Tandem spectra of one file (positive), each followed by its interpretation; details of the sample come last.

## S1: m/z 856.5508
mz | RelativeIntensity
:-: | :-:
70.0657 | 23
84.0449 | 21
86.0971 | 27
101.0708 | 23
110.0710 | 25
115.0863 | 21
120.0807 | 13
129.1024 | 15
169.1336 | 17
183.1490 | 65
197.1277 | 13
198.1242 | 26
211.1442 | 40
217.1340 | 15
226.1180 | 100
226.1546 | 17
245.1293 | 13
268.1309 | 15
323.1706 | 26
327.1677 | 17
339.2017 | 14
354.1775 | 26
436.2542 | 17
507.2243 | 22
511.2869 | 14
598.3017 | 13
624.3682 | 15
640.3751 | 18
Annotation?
Small ions: 169.1336 C9H17N2O+, 129.1024 C6H13N2O+, 120.0807 C8H10N+, 115.0863 C5H11N2O+, 110.0710 C5H8N3+, 101.0708 C4H9N2O+. RT = 5.0 min

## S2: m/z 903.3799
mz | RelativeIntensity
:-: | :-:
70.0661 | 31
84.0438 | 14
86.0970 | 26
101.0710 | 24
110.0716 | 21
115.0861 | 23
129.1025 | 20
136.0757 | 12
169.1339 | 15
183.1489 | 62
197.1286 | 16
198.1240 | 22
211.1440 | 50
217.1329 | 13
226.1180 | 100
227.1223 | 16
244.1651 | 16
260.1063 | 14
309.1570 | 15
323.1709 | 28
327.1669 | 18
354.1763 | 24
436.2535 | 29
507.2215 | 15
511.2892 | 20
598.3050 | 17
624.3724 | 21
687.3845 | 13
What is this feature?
Small ions: 169.1339 C9H17N2O+, 136.0757 C8H10NO+, 129.1025 C6H13N2O+, 115.0861 C5H11N2O+, 110.0716 C5H8N3+, 101.0710 C4H9N2O+. RT = 4.9 min

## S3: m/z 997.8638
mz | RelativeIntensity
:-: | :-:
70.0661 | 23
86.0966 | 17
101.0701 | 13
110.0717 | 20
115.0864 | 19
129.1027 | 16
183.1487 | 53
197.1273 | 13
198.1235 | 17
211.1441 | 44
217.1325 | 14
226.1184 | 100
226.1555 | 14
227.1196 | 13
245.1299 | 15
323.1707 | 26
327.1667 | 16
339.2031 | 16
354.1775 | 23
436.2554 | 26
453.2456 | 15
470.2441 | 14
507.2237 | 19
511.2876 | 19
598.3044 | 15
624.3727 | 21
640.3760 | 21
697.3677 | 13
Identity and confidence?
Small ions: 129.1027 C6H13N2O+, 115.0864 C5H11N2O+, 110.0717 C5H8N3+, 86.0966 C5H12N+. RT = 4.9 min

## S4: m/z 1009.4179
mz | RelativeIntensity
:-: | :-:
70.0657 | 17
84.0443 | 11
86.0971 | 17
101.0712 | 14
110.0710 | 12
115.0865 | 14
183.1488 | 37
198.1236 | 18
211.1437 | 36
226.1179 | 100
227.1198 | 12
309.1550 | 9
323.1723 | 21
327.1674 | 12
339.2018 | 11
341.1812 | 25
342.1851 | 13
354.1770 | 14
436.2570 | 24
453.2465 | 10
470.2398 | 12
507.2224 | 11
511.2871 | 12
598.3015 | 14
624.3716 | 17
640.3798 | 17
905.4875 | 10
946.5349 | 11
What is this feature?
Small ions: 115.0865 C5H11N2O+, 110.0710 C5H8N3+, 101.0712 C4H9N2O+, 84.0443 C4H6NO+. RT = 5.0 min

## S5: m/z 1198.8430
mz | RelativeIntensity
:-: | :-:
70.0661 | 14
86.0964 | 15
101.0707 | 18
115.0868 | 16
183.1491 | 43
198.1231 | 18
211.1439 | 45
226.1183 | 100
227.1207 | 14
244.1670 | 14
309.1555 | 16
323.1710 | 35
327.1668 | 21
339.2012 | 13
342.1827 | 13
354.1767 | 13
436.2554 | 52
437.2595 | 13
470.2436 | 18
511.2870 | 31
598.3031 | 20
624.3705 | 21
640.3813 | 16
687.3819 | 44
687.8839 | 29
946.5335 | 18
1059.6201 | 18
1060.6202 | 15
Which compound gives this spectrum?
Small ions: 115.0868 C5H11N2O+, 101.0707 C4H9N2O+, 86.0964 C5H12N+. RT = 4.9 min

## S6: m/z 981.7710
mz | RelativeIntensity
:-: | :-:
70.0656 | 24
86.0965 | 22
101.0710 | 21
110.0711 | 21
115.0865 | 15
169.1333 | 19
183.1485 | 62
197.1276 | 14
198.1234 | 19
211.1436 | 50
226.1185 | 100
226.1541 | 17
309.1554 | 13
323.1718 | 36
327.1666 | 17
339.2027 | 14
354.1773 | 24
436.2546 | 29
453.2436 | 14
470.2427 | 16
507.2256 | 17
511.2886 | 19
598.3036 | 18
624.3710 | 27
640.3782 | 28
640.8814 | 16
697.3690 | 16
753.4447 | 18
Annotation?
Small ions: 169.1333 C9H17N2O+, 115.0865 C5H11N2O+, 110.0711 C5H8N3+, 101.0710 C4H9N2O+, 86.0965 C5H12N+, 70.0656 C4H8N+. RT = 5.0 min

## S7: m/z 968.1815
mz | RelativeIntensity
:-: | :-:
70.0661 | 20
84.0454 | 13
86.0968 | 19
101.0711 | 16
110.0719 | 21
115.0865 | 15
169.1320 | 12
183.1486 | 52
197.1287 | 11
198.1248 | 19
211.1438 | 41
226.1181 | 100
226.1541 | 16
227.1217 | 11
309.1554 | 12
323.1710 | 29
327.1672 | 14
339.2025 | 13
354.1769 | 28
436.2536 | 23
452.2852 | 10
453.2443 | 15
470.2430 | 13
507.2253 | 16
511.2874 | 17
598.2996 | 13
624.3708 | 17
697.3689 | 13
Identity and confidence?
Small ions: 115.0865 C5H11N2O+, 101.0711 C4H9N2O+, 86.0968 C5H12N+. RT = 4.9 min

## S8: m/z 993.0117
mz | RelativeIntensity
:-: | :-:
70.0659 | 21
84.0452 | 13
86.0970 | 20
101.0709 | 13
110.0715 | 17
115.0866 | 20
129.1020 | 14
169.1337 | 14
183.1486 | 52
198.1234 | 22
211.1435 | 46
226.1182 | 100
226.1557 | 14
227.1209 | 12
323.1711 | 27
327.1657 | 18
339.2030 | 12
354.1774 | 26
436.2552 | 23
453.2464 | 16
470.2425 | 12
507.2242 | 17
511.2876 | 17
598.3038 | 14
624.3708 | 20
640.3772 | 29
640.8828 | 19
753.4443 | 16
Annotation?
Small ions: 169.1337 C9H17N2O+, 129.1020 C6H13N2O+, 115.0866 C5H11N2O+, 110.0715 C5H8N3+, 101.0709 C4H9N2O+. RT = 5.0 min

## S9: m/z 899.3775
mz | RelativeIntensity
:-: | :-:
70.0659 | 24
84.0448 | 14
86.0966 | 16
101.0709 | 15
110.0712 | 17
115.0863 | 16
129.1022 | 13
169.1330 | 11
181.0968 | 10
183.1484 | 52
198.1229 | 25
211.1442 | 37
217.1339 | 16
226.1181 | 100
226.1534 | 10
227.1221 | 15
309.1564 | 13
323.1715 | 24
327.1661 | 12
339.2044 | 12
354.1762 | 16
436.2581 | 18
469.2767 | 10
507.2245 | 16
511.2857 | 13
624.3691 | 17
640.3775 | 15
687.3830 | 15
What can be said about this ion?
Small ions: 169.1330 C9H17N2O+, 129.1022 C6H13N2O+, 115.0863 C5H11N2O+, 110.0712 C5H8N3+, 101.0709 C4H9N2O+, 86.0966 C5H12N+, 84.0448 C4H6NO+. RT = 4.9 min

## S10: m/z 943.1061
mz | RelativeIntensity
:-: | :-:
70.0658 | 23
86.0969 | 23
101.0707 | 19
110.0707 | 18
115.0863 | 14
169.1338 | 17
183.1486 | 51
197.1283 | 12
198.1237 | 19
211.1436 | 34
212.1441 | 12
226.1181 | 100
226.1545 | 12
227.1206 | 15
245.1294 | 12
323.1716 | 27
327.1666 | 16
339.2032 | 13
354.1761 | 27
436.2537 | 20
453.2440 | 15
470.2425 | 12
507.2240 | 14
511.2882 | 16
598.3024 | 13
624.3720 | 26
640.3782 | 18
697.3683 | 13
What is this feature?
Small ions: 169.1338 C9H17N2O+, 115.0863 C5H11N2O+, 110.0707 C5H8N3+, 101.0707 C4H9N2O+, 86.0969 C5H12N+. RT = 4.9 min

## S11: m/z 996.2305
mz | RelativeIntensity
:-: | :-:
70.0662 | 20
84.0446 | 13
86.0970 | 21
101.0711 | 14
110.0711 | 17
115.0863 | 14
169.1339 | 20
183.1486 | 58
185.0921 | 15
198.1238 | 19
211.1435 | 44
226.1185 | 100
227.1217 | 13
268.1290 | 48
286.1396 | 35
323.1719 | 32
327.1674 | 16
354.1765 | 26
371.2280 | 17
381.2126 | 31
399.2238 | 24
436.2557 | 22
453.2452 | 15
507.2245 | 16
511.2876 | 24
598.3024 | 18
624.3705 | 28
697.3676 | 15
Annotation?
Small ions: 169.1339 C9H17N2O+, 115.0863 C5H11N2O+, 110.0711 C5H8N3+, 101.0711 C4H9N2O+, 84.0446 C4H6NO+. RT = 5.1 min

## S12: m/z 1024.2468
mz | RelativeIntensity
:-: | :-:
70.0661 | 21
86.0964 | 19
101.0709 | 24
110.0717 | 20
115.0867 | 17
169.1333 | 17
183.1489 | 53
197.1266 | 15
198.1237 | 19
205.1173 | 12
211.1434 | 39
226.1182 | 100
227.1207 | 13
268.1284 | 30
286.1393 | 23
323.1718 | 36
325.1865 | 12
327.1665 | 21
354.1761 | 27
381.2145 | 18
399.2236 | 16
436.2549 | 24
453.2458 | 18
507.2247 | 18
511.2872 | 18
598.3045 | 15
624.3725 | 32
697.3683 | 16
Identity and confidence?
Small ions: 169.1333 C9H17N2O+, 115.0867 C5H11N2O+, 110.0717 C5H8N3+, 101.0709 C4H9N2O+, 86.0964 C5H12N+. RT = 5.0 min

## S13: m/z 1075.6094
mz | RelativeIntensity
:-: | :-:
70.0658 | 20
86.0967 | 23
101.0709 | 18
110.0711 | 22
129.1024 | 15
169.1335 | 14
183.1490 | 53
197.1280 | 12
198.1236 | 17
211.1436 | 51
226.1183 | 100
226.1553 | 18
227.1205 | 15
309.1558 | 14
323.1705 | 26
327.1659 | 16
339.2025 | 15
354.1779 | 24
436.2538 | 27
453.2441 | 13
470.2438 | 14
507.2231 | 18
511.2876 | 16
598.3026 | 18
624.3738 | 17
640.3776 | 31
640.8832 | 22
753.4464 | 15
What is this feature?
Small ions: 169.1335 C9H17N2O+, 129.1024 C6H13N2O+, 110.0711 C5H8N3+, 101.0709 C4H9N2O+, 86.0967 C5H12N+. RT = 4.9 min

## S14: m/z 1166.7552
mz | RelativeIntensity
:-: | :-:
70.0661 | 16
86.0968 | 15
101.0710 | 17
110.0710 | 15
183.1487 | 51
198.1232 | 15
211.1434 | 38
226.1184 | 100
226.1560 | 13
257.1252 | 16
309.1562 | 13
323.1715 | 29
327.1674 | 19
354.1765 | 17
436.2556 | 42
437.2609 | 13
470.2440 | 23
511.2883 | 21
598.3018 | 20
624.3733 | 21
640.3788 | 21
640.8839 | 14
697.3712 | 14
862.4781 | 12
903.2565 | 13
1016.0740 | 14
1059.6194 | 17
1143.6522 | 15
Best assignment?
Small ions: 110.0710 C5H8N3+, 101.0710 C4H9N2O+, 86.0968 C5H12N+. RT = 5.0 min

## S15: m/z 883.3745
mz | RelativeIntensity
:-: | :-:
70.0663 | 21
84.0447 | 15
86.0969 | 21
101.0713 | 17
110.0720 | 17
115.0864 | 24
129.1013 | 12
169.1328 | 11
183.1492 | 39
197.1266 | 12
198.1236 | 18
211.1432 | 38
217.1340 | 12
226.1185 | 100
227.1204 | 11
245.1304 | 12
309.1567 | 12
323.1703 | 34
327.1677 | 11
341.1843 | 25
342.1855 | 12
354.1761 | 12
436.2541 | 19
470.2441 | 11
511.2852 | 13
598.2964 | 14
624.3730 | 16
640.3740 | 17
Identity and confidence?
Small ions: 115.0864 C5H11N2O+, 101.0713 C4H9N2O+, 86.0969 C5H12N+, 84.0447 C4H6NO+. RT = 5.0 min

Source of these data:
Species: Homo sapiens
MS platform: maXis
Sample: method: C18 RP-UHPLC, positive mode, Bruker maXis; material: milk feed; clinical group: preterm infant
Study: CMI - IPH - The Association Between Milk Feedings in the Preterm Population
Keywords: human, preterm infant, breastmilk, fecal, IPH
